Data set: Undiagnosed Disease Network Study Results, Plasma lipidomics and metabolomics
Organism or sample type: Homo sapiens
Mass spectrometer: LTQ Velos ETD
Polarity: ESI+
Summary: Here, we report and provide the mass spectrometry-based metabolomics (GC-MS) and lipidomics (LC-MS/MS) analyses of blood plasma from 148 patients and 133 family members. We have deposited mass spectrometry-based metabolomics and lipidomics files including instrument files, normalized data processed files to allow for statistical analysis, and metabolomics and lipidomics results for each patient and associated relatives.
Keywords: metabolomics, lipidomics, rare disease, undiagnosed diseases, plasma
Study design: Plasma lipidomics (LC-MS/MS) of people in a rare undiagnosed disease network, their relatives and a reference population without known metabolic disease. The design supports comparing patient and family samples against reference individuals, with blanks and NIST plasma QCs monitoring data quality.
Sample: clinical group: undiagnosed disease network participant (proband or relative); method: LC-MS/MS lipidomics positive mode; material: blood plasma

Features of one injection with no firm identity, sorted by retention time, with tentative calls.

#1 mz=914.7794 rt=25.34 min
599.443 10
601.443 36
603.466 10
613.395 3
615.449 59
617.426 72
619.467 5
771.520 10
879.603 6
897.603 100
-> The ion is C57H104NO7+. This scan alone may not settle the call.

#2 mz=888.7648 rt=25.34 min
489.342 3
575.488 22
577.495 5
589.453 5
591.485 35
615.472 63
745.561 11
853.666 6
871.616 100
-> The ion is C55H102NO7+. This scan alone may not settle the call. Some main peaks are unassigned, so the spectrum may be mixed.

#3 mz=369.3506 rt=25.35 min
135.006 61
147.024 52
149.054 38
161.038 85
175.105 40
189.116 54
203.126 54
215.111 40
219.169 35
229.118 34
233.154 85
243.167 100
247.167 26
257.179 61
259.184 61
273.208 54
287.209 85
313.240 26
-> Tentative composition C27H45+. This scan alone may not settle the call. Some main peaks are unassigned, so the spectrum may be mixed.
